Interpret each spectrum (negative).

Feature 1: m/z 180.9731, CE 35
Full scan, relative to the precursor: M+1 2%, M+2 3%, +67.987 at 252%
112.985|100 "C2F3O2-"
173.556|11
92.920|9
84.990|4 "CF3O-"
87.689|4
-> [M-H+HCOONa]- of C2HF3O2; best candidate, uncertain: Trifluoroacetic acid, O=C(O)C(F)(F)F. This ion alone may not settle the call. It comes off at 543 s.

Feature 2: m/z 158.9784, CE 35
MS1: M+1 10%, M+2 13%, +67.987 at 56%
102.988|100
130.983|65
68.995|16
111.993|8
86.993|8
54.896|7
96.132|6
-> Reads as magnesium adduct ion (MgC3H3O6-). A better scan would help confirm this. It comes off at 545 s.

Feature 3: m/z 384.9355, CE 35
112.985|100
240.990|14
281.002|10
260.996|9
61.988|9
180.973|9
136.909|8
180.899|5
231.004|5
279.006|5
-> Reads as inorganic or metal-containing ion. A better scan would help confirm this. The spectrum may be mixed. It comes off at 545 s.

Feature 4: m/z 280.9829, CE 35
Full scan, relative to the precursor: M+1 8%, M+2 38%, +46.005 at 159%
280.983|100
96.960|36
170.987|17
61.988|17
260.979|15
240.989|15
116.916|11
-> Reads as inorganic or metal-containing ion. It comes off at 545 s.

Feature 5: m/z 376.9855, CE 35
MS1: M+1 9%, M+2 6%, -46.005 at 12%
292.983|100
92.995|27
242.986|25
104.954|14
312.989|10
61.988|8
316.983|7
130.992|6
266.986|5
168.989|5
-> Reads as inorganic or metal-containing ion. It comes off at 546 s.

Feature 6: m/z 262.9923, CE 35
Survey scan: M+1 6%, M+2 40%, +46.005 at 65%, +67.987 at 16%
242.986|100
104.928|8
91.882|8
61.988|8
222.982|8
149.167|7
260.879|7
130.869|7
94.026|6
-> Reads as inorganic or metal-containing ion. A better scan would help confirm this. It comes off at 547 s.

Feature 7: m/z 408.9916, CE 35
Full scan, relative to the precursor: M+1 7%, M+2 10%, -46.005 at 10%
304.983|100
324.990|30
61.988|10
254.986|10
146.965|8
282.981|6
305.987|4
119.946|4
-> Reads as inorganic or metal-containing ion. It comes off at 548 s.

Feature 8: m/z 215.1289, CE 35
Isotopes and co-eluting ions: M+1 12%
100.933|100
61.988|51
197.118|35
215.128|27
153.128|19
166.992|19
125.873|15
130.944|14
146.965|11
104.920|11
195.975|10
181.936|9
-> The ion is C11H19O4-. Some main peaks are unassigned, so the spectrum may be mixed. It comes off at 549 s.

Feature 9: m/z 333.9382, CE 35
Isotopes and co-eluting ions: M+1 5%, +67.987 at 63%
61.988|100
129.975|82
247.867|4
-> Reads as salt cluster ion (C4NO7F6Na2-). It comes off at 550 s.

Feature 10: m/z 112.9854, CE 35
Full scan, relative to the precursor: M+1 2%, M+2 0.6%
68.995|100 "CF3-"
-> Likely Trifluoroacetic acid, O=C(O)C(F)(F)F (C2HF3O2, [M-H]-). It comes off at 551 s.
Structure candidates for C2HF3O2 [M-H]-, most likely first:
  Trifluoroacetic acid, O=C(O)C(F)(F)F 81%
  something else 19%

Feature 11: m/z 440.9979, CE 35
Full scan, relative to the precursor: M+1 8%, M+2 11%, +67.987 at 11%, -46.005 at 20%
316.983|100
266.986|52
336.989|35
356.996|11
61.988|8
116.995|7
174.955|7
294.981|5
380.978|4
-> Reads as inorganic or metal-containing ion. It comes off at 552 s.

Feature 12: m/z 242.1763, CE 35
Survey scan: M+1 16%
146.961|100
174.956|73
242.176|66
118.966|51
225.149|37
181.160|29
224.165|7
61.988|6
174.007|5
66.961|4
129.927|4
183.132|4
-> C13H24NO3-; most likely C13H25NO3 as [M-H]-. No structure assigned. Some main peaks are unassigned, so the spectrum may be mixed. It comes off at 553 s.

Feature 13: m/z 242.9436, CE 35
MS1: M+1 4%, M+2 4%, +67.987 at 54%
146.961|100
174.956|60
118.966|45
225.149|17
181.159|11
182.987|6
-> Reads as inorganic or metal-containing ion. A better scan would help confirm this. It comes off at 554 s.

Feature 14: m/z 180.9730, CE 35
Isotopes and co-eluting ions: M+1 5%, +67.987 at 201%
112.985|100 "C2F3O2-"
92.920|14
68.995|6 "CF3-"
136.910|5
84.990|4 "CF3O-"
-> [M-H+HCOONa]- of C2HF3O2; best candidate, uncertain: Trifluoroacetic acid, O=C(O)C(F)(F)F. This ion alone may not settle the call. It comes off at 554 s.

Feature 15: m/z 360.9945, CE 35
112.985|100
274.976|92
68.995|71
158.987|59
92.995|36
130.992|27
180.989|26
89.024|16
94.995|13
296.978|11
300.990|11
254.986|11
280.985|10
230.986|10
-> No annotation. The spectrum may be mixed. It comes off at 555 s.

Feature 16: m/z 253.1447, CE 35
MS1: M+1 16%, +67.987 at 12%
209.154|100 "C13H21O2-"
-> C14H21O4-; most likely C14H22O4 as [M-H]-. No structure assigned. A better scan would help confirm this. It comes off at 557 s.
Structure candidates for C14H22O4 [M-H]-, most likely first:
  C=C1C(=O)OC(CCCCCCCC)C1C(=O)O 27%
  4-methyl-2-octyl-5-oxo-2H-furan-3-carboxylic acid, CCCCCCCCC1OC(=O)C(C)=C1C(=O)O 3%
  something else 70%

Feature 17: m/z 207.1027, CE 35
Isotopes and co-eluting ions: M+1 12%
207.102|100 "precursor"
177.055|20 "C10H9O3-"
109.029|18 "C6H5O2-"
179.107|17 "C11H15O2-"
150.032|14 "C8H6O3-•"
192.079|14 "C11H12O3-•"
122.037|12 "C7H6O2-•"
61.988|10
81.034|8 "C5H5O-"
109.986|7
155.928|7
79.957|6
63.085|6
86.945|6
-> The ion is C12H15O3-. A better scan would help confirm this. It comes off at 557 s.

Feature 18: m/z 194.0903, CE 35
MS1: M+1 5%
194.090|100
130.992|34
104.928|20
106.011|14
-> The ion is C11H13O3-. The selected precursor is its M+1 isotope peak. It comes off at 558 s.

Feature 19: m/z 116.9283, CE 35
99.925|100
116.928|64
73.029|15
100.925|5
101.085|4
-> Reads as inorganic or metal-containing ion. A better scan would help confirm this. It comes off at 558 s.

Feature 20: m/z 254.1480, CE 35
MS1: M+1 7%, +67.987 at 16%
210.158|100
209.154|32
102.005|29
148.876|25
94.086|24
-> The ion is C14H21O4-. The selected precursor is its M+1 isotope peak. It comes off at 559 s.

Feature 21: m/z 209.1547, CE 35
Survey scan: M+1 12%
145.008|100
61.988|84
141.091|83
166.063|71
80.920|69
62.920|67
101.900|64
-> Ion formula probably C13H21O2-. It comes off at 559 s.

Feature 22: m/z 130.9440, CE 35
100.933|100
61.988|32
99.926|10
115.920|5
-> Reads as inorganic or metal-containing ion. It comes off at 560 s.

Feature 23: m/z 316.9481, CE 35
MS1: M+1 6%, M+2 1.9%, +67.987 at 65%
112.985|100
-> Reads as inorganic or metal-containing ion. It comes off at 560 s.

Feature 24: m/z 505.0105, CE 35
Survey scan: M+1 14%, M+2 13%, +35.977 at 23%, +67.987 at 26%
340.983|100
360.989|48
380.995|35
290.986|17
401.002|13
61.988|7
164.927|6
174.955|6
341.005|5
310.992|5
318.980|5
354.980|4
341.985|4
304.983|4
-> Reads as inorganic or metal-containing ion. It comes off at 564 s.

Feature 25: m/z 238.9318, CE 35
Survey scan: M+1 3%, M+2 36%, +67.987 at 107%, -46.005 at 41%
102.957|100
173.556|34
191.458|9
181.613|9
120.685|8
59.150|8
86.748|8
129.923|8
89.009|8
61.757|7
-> Reads as inorganic or metal-containing ion. A better scan would help confirm this. It comes off at 565 s.

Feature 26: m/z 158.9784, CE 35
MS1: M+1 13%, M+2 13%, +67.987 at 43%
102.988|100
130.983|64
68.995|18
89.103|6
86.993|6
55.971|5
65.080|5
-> Reads as magnesium adduct ion (MgC3H3O6-). A better scan would help confirm this. It comes off at 566 s.

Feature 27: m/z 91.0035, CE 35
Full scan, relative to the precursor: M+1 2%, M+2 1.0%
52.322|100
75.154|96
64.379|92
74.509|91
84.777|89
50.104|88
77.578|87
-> Reads as inorganic or metal-containing ion. A better scan would help confirm this. It comes off at 567 s.

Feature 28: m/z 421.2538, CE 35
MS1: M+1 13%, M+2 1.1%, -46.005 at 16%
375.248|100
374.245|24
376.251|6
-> The ion is C22H34N3O5-. The selected precursor is its M+1 isotope peak. It comes off at 567 s.

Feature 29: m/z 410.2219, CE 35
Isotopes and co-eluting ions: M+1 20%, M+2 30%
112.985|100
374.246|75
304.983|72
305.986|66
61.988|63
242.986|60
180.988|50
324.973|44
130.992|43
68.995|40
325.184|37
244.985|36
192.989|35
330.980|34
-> Ion formula probably C21H33ClN3O3-. This ion alone may not settle the call. Some main peaks are unassigned, so the spectrum may be mixed. It comes off at 567 s.

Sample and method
Organism: Vibrio cholerae
Mass spectrometer: Thermo Fusion Orbitrap
Run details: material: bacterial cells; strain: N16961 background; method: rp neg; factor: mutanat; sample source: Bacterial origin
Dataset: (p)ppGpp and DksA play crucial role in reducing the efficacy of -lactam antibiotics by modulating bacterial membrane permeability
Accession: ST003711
